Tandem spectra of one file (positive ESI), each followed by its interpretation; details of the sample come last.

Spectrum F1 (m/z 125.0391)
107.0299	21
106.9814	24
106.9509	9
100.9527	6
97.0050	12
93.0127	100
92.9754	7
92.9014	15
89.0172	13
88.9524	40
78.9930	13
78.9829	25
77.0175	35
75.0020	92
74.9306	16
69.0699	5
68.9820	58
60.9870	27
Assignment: Likely aluminium adduct ion: AlC2H10O4+. Estimated probability 0.68. Retention 1289 s.

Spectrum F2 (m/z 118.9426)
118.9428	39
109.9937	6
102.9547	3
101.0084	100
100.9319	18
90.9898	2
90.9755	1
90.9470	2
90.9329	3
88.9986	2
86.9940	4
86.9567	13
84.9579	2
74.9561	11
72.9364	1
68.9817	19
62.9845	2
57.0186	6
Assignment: Reads as inorganic or metal-containing ion. Estimated probability 0.80. Retention 1289 s.

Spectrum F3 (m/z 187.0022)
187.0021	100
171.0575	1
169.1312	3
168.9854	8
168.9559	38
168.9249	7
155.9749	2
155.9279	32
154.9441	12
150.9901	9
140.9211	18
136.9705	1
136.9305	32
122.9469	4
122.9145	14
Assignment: Reads as inorganic or metal-containing ion. A better scan would help confirm this. Estimated probability 0.74. Retention 1292 s.

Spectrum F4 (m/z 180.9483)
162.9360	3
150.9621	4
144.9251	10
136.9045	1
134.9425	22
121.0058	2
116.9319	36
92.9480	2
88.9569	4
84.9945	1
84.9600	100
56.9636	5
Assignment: Reads as inorganic or metal-containing ion. Estimated probability 0.80. Retention 1293 s.

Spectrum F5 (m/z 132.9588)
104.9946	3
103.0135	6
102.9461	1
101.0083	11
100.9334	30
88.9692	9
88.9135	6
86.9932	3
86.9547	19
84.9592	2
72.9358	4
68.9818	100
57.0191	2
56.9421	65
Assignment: Reads as inorganic or metal-containing ion. Estimated probability 0.80. Retention 1294 s.

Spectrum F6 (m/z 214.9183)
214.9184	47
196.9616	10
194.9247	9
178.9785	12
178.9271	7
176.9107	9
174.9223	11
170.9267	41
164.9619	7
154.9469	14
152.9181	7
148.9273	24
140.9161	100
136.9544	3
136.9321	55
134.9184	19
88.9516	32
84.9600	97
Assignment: Reads as inorganic or metal-containing ion. Estimated probability 0.80. Retention 1295 s.

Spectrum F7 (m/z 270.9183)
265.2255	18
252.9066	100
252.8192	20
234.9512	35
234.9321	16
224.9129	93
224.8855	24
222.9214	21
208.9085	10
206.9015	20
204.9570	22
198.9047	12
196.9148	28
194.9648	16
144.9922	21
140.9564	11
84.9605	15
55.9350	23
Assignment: Reads as inorganic or metal-containing ion. A better scan would help confirm this. Estimated probability 0.78. Retention 1295 s.

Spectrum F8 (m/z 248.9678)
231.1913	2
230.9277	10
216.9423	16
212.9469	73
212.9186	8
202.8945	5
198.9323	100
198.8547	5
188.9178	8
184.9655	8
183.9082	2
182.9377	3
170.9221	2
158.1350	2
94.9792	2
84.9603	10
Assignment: Reads as inorganic or metal-containing ion. Estimated probability 0.80. Retention 1296 s.

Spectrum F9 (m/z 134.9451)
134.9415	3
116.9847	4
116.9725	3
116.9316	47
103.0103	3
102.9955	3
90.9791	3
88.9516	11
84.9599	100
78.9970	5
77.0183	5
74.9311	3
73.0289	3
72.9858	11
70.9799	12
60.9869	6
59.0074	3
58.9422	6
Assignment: Reads as inorganic or metal-containing ion. Estimated probability 0.80. Retention 1298 s.

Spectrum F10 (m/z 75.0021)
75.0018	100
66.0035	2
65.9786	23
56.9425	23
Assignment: Best ion formula, uncertain: CH3N2S+. This ion alone may not settle the call. Retention 1299 s.

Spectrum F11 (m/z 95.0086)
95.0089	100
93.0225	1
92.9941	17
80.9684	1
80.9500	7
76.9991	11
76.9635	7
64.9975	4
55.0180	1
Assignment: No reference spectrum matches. No confident formula. Neutral losses: CH2O to 64.9975. Retention 1301 s.

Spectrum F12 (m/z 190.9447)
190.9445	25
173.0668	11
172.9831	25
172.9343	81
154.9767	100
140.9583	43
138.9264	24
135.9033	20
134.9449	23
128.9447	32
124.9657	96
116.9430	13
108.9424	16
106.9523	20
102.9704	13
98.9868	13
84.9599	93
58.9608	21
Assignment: Reads as inorganic or metal-containing ion. Estimated probability 0.80. Retention 1302 s.

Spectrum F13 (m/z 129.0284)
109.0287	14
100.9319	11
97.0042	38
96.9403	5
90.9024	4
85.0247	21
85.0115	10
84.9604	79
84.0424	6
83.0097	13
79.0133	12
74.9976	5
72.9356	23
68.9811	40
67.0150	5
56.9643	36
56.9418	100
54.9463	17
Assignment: Reads as inorganic or metal-containing ion. A better scan would help confirm this. Estimated probability 0.75. Retention 1303 s.

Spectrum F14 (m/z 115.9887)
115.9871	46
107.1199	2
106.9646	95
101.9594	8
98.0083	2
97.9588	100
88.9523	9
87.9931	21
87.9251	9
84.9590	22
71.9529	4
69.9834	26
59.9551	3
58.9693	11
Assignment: Reads as inorganic or metal-containing ion. Estimated probability 0.80. Retention 1303 s.

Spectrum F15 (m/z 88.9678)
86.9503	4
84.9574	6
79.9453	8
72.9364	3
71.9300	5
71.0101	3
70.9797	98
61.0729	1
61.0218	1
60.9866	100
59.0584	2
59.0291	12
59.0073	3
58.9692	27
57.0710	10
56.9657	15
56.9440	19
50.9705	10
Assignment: Reads as inorganic or metal-containing ion. Estimated probability 0.80. Retention 1308 s.

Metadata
Organism: Mus musculus
MS platform: 6545 Q-TOF LC/MS
Preparation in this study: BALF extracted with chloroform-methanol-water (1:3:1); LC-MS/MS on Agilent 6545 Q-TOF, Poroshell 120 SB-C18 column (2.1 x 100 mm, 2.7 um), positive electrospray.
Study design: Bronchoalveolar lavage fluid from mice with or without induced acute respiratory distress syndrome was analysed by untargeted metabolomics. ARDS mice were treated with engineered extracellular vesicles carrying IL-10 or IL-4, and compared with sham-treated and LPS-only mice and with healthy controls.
Latitude and longitude as deposited: 40.00 N, 83.02 W
Health: ARDS (acute respiratory distress syndrome)
Material: bronchoalveolar lavage fluid
Treatment: LPS, no vesicle treatment
Extract: chloroform-methanol-water (1:3:1)
Project: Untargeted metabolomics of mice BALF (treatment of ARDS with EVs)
